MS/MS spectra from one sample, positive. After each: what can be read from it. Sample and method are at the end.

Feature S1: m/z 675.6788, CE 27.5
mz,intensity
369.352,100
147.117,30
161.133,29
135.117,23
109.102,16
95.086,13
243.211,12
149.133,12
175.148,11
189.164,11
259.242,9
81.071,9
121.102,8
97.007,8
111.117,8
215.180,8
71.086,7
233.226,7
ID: By mass alone: 161.133 C12H17+, 149.133 C11H17+, 147.117 C11H15+, 135.117 C10H15+, 121.102 C9H13+, 111.117 C8H15+, 109.102 C8H13+, 95.086 C7H11+. Tentative formulas, best first: C44H87N2O2+, score 0.20. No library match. Eluted at 1348 s.

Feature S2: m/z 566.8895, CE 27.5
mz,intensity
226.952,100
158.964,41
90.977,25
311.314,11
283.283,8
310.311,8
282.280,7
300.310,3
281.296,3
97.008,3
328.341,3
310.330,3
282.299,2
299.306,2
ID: Probably not a sample metabolite as such: salt cluster ion, C8O8F12Na5+. Confidence 0.82. Eluted at 1348 s.

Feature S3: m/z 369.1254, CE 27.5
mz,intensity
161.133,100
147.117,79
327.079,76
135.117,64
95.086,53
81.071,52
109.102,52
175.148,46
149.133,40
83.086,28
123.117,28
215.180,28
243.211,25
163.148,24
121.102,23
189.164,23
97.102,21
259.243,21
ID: Tentatively 2-Isopropylphenyl diphenyl phosphate, CC(C)c1ccccc1OP(=O)(Oc1ccccc1)Oc1ccccc1 (C21H21O4P, [M+H]+). A better scan would help confirm this. Confidence 0.56. The spectrum may be mixed. Eluted at 1349 s.
Possible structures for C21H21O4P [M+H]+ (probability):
- 56% 2-Isopropylphenyl diphenyl phosphate, CC(C)c1ccccc1OP(=O)(Oc1ccccc1)Oc1ccccc1
- 6% diphenyl (4-propan-2-ylphenyl) phosphate, CC(C)c1ccc(OP(=O)(Oc2ccccc2)Oc2ccccc2)cc1
- 38% not listed
Fragment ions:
- 81.071 = C6H9+
- 83.086 = C6H11+
- 95.086 = C7H11+
- 97.102 = C7H13+
- 109.102 = C8H13+
- 121.102 = C9H13+
- 123.117 = C9H15+
- 135.117 = C10H15+
- 147.117 = C11H15+
- 149.133 = C11H17+
- 161.133 = C12H17+
- 327.079 = C18H16O4P+ (C3H6 lost)

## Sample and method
Sample origin: Homo sapiens
Instrument: Thermo Q Exactive Orbitrap
Run details: extract: hexane phase; time: day 0; treatment: adipogenic differentiation cocktail; method: hexane phase; reversed phase C18; positive mode; material: Adipocyte spheroids; strain: TERT-hWA
Data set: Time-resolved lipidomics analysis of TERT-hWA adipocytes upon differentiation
